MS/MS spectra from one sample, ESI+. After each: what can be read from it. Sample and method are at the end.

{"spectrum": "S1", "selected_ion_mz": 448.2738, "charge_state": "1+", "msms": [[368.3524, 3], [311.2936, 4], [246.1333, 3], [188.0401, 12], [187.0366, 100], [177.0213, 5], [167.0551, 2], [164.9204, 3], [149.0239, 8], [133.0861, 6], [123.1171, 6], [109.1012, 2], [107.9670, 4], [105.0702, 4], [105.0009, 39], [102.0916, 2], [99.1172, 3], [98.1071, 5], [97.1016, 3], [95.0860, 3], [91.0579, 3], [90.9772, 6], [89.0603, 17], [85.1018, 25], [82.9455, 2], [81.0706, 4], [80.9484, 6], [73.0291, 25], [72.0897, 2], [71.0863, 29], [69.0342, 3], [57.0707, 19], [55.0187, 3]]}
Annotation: Low-mass fragments fit 89.0603 C4H9O2+, 85.1018 C6H13+, 73.0291 C3H5O2+, 71.0863 C5H11+, 57.0707 C4H9+. Elutes at 403 s.

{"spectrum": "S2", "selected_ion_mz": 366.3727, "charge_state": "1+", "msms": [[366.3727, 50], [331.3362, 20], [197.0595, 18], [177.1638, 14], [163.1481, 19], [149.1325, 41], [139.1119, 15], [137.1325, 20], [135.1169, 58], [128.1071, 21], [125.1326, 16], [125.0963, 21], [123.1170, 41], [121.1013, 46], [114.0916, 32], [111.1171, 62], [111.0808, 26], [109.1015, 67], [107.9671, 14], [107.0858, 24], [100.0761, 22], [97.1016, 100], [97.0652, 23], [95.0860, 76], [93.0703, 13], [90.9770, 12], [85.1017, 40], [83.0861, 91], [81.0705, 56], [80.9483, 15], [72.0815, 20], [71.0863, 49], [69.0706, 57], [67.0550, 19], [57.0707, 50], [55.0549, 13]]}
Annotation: Tentatively the lipid FA 24:1 amide (C24H47NO, [M+H]+). Elutes at 404 s.
Annotated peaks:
  55.0549 = C4H7+
  57.0707 = C4H9+
  67.0550 = C5H7+
  69.0706 = C5H9+
  71.0863 = C5H11+
  72.0815 = C4H10N+
  81.0705 = C6H9+
  83.0861 = C6H11+
  85.1017 = C6H13+
  93.0703 = C7H9+
  95.0860 = C7H11+
  97.0652 = C6H9O+
  97.1016 = C7H13+
  100.0761 = C5H10NO+
  107.0858 = C8H11+
  109.1015 = C8H13+
  111.0808 = C7H11O+
  111.1171 = C8H15+
  114.0916 = C6H12NO+
  121.1013 = C9H13+
  125.0963 = C8H13O+
  125.1326 = C9H17+
  128.1071 = C7H14NO+
  135.1169 = C10H15+
  137.1325 = C10H17+
  139.1119 = C9H15O+
  149.1325 = C11H17+
  163.1481 = C12H19+
  177.1638 = C13H21+
  331.3362 = C24H43+ (loss of H2O + NH3)
  366.3727 = C24H48NO+ (precursor)

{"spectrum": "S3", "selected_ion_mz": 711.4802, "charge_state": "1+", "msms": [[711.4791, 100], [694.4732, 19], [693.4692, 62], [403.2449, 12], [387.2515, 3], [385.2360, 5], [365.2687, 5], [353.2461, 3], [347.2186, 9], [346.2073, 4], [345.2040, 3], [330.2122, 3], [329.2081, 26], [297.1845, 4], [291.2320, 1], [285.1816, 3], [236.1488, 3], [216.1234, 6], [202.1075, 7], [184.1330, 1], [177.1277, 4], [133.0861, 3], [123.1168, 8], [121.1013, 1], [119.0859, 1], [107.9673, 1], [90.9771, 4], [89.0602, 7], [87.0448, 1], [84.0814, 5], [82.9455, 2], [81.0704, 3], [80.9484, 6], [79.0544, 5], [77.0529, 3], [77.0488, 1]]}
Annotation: Likely formula C41H68O8 ([M+Na]+, ion C41H68NaO8+). Elutes at 403 s.
Annotated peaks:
  79.0544 = C6H7+
  81.0704 = C6H9+
  177.1277 = C12H17O+
  345.2040 = C19H30NaO4+
  353.2461 = C22H34NaO2+
  385.2360 = C22H34NaO4+
  387.2515 = C22H36NaO4+
  693.4692 = C41H66NaO7+ (loss of H2O)
  711.4791 = C41H68NaO8+ (precursor)

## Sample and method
Organism: Mus musculus
MS platform: Q Exactive Plus
Dose: 0
Strain: Neuro-2a
Treatment: untreated control
Material: cells
Title: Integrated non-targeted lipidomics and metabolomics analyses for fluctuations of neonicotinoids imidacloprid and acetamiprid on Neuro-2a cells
